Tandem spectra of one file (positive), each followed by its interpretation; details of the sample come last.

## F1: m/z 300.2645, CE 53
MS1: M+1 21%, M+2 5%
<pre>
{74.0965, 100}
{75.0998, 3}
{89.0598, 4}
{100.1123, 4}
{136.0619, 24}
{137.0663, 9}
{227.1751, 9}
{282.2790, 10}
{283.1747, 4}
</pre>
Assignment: Tentative formulas, best first: C16H34N3O2+ 0.24. By mass alone: 74.0965 C4H12N+. It comes off at 7.0 min.

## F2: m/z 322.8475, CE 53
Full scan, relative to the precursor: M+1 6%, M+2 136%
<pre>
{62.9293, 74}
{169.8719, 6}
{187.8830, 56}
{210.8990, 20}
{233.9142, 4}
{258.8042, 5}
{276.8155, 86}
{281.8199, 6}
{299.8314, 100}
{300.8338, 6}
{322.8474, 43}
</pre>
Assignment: Likely inorganic or metal-containing ion. Estimated probability 0.80. It comes off at 7.0 min.

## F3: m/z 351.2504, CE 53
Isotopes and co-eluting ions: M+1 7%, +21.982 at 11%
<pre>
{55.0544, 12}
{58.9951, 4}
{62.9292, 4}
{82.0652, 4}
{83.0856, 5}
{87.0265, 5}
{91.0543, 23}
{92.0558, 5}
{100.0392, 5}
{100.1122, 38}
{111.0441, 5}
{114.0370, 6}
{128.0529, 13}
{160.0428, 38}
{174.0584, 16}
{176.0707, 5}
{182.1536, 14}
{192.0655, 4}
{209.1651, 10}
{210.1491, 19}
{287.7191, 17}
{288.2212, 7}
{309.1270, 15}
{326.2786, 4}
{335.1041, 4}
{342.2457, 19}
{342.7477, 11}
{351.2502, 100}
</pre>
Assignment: By mass alone: 111.0441 C6H7O2+, 100.1122 C6H14N+, 100.0392 C4H6NO2+, 91.0543 C7H7+, 83.0856 C6H11+, 82.0652 C5H8N+, 55.0544 C4H7+. It comes off at 7.0 min.

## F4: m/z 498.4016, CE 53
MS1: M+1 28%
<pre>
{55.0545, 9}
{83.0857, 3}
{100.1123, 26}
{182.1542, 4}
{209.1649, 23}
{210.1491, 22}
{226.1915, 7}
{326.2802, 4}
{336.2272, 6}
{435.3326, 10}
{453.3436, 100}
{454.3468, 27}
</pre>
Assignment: Neutral losses: C2H7N to 453.3436. By mass alone: 100.1123 C6H14N+, 55.0545 C4H7+. It comes off at 7.0 min.

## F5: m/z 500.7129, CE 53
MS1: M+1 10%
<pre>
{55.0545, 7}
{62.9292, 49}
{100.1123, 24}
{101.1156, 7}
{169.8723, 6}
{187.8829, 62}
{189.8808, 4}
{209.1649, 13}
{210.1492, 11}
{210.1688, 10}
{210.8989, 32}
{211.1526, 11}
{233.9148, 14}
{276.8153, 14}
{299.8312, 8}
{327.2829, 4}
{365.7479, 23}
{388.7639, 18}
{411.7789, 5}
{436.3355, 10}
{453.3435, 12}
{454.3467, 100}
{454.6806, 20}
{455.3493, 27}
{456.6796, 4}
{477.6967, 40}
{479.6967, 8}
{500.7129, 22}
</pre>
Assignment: Likely inorganic or metal-containing ion. A better scan would help confirm this. Estimated probability 0.78. It comes off at 7.0 min.

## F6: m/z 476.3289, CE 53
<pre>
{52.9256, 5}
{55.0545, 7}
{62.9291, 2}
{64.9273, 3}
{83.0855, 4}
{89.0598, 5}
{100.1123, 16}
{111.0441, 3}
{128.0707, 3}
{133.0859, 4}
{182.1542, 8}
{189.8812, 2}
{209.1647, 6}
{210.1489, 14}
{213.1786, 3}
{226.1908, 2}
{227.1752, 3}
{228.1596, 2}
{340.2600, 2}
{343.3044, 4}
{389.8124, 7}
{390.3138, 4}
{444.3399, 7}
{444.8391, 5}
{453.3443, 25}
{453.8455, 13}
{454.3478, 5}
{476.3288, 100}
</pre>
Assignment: By mass alone: 133.0859 C6H13O3+, 128.0707 C6H10NO2+, 111.0441 C6H7O2+, 100.1123 C6H14N+, 89.0598 C4H9O2+, 83.0855 C6H11+, 55.0545 C4H7+. The spectrum may be mixed. It comes off at 7.0 min.

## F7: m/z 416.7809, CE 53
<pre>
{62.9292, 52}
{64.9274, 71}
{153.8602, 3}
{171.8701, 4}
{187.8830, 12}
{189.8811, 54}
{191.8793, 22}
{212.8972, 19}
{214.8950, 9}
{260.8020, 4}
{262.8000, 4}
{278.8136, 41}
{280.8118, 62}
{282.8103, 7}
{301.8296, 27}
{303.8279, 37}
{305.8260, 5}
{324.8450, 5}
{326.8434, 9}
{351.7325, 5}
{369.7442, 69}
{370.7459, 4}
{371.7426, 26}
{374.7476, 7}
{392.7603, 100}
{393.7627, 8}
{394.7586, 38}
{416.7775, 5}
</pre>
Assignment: Likely inorganic or metal-containing ion. Estimated probability 0.80. It comes off at 7.0 min.

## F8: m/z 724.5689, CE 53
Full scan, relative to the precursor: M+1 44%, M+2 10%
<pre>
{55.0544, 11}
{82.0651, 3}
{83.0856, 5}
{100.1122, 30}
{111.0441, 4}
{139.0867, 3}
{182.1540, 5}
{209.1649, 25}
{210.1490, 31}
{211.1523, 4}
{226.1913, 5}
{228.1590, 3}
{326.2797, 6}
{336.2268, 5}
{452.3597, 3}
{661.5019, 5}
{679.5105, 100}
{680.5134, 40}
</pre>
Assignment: Neutral losses: C2H7N to 679.5105. By mass alone: 100.1122 C6H14N+, 55.0544 C4H7+. It comes off at 7.0 min.

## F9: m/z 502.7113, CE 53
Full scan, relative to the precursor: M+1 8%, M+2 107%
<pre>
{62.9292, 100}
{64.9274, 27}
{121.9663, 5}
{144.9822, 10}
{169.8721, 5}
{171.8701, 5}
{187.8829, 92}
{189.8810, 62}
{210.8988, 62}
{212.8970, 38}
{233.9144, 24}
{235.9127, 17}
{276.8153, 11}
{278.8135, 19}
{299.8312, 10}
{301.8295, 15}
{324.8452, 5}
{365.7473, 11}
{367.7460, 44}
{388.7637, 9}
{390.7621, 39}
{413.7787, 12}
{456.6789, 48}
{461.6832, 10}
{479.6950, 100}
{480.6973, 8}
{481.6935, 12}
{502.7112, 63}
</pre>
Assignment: Likely inorganic or metal-containing ion. Estimated probability 0.80. It comes off at 7.0 min.

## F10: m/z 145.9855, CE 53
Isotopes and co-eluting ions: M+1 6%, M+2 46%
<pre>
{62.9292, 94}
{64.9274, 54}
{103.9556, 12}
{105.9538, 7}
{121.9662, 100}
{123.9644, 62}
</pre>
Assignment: Likely inorganic or metal-containing ion. Estimated probability 0.80. It comes off at 7.0 min.

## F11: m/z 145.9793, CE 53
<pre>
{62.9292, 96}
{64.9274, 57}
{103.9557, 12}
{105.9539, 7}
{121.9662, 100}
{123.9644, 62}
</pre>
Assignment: Likely inorganic or metal-containing ion. Estimated probability 0.80. The spectrum may be mixed. It comes off at 7.0 min.

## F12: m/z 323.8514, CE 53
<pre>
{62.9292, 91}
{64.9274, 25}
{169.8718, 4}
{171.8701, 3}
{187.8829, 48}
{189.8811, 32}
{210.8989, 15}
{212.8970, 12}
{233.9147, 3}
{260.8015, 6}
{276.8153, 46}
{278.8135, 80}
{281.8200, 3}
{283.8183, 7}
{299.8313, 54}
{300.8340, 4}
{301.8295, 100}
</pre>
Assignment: Likely inorganic or metal-containing ion. Estimated probability 0.80. It comes off at 7.0 min.

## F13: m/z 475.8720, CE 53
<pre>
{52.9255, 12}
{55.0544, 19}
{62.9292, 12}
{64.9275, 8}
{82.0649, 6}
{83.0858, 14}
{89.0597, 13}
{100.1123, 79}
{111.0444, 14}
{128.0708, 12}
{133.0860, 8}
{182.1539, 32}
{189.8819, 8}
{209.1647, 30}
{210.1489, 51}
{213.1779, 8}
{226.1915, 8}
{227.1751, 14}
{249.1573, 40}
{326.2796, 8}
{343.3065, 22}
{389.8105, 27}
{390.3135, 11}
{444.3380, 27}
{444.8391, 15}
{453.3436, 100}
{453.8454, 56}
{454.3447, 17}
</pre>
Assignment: By mass alone: 133.0860 C6H13O3+, 128.0708 C6H10NO2+, 111.0444 C6H7O2+, 100.1123 C6H14N+, 89.0597 C4H9O2+, 83.0858 C6H11+, 82.0649 C5H8N+, 55.0544 C4H7+. The spectrum may be mixed. It comes off at 7.1 min.

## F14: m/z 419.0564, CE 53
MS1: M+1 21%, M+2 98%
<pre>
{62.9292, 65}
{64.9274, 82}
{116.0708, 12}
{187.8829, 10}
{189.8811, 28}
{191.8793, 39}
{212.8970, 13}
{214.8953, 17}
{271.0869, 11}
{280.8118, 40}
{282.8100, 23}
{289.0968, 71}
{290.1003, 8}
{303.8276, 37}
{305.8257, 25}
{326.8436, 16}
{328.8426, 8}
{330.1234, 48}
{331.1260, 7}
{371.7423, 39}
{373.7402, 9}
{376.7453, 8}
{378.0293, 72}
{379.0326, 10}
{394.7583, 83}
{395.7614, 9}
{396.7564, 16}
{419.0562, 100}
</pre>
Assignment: Likely inorganic or metal-containing ion. Estimated probability 0.80. It comes off at 7.1 min.

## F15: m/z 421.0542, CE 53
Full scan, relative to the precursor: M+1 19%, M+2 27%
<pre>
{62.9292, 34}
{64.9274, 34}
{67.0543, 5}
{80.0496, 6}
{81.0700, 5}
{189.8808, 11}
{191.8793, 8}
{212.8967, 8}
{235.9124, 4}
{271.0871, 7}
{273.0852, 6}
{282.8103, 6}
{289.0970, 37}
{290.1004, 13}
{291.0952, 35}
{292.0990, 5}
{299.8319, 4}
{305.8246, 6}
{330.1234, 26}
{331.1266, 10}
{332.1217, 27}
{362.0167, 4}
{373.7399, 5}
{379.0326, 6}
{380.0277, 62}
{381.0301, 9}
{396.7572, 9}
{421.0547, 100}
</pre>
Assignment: Likely inorganic or metal-containing ion. Estimated probability 0.80. It comes off at 7.1 min.

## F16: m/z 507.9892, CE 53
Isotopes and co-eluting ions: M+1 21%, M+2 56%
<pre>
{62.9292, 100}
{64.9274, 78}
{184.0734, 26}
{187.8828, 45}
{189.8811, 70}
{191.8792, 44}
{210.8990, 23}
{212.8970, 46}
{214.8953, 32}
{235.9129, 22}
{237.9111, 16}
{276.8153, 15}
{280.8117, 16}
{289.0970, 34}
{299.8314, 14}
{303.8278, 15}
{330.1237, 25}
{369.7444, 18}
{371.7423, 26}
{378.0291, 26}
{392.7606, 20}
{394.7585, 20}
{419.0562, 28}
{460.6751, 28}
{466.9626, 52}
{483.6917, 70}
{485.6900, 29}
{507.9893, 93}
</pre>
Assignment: Likely inorganic or metal-containing ion. Estimated probability 0.65. It comes off at 7.1 min.

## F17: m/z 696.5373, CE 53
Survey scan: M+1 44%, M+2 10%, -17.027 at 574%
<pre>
{55.0545, 6} C4H7+
{83.0856, 4} C6H11+
{100.1122, 30} C6H14N+
{128.0707, 4}
{182.1541, 6} C11H20NO+
{209.1648, 24} C12H21N2O+
{210.1490, 30} C12H20NO2+
{226.1916, 5} C12H24N3O+
{228.1593, 4}
{326.2797, 6} C18H36N3O2+
{336.2273, 5}
{452.3586, 3}
{661.5001, 4} C36H65N6O5+ (H2O + NH3 lost)
{679.5106, 100} C36H67N6O6+ (NH3 lost)
{680.5139, 39}
</pre>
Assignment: [M+NH4]+ of C36H66N6O6; a weak lead is O=C1CCCCC(=O)NCCCCCCNC(=O)CCCCC(=O)NCCCCCCNC(=O)CCCCC(=O)NCCCCCCN1 or something close to it. Estimated probability 0.51. It comes off at 7.1 min.
Ranked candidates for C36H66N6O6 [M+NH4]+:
  O=C1CCCCC(=O)NCCCCCCNC(=O)CCCCC(=O)NCCCCCCNC(=O)CCCCC(=O)NCCCCCCN1 36%
  other 64%

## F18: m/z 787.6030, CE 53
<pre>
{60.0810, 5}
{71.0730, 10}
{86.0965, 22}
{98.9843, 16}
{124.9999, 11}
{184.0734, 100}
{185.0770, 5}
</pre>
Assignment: The ion is C44H85NO8P+. Likely class: Glycerophospholipids. What was isolated is the M+1 isotope of that ion. Estimated probability 0.96. It comes off at 7.1 min.

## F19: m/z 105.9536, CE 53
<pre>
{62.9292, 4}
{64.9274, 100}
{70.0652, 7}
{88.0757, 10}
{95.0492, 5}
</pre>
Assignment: Unknown. It comes off at 7.1 min.

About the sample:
Mass spectrometer: Thermo Q Exactive Orbitrap
Run type: pooled QC
Method: MS/MS positive mode
Run details: material: Cultured cells; chromatography: HILIC; SeQuant ZIC-pHILIC (150 x 4.2 mm, 5 um)
Data set: Chemoresistant Cancer Cell Lines are Characterized by Migratory, Amino Acid Metabolism, Protein Catabolism and IFN1 Signalling Perturbations
